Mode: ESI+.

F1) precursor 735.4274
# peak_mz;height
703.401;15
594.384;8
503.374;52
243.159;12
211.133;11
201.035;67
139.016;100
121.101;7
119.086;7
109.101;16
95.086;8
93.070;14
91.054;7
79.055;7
Precursor loses CH4O to 703.401. By mass alone: 109.101 C8H13+, 95.086 C7H11+, 93.070 C7H9+. Formula candidates: C39H65N2O7P2+ 0.15. RT = 10.7 min

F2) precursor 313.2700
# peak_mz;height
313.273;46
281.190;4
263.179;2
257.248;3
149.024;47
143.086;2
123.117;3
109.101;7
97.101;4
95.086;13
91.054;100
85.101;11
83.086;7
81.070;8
By mass alone: 95.086 C7H11+, 91.054 C7H7+, 85.101 C6H13+. RT = 10.5 min

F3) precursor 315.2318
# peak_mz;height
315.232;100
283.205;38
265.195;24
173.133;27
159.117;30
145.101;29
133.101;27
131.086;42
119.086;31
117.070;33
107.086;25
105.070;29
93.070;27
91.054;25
Precursor loses CH4O to 283.205. Tentatively the lipid FA 20:5;O methyl ester (C21H32O3, [M+H-H2O]+). RT = 10.4 min

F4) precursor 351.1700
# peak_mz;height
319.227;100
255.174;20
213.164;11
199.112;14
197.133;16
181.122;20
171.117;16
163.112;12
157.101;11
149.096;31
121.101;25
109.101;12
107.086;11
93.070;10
By mass alone: 171.117 C13H15+, 149.096 C10H13O+, 121.101 C9H13+. RT = 10.6 min

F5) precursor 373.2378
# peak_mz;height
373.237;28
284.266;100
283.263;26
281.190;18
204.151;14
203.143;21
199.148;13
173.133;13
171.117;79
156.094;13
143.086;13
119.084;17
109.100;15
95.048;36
Composition C23H33O4+; not identified further. RT = 10.6 min

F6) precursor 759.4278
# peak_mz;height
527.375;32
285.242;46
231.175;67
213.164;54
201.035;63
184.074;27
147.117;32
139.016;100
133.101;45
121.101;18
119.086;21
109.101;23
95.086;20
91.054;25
By mass alone: 147.117 C11H15+, 133.101 C10H13+, 91.054 C7H7+. RT = 10.7 min

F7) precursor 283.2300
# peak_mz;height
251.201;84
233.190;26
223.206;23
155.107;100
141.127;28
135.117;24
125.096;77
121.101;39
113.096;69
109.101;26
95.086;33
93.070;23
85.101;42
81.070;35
By mass alone: 81.070 C6H9+. RT = 10.8 min

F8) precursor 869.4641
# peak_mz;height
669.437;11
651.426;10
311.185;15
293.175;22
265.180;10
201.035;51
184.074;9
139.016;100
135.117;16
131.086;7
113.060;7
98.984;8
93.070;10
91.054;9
By mass alone: 135.117 C10H15+, 93.070 C7H9+, 91.054 C7H7+. RT = 10.3 min

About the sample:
Sample origin: Pseudo-nitzschia hasleana
Acquired on: Q-Exactive
Material: culture dissolved organic matter
Extract: unfiltered
Project: Pseudonitzschia Metabolomes
Tags: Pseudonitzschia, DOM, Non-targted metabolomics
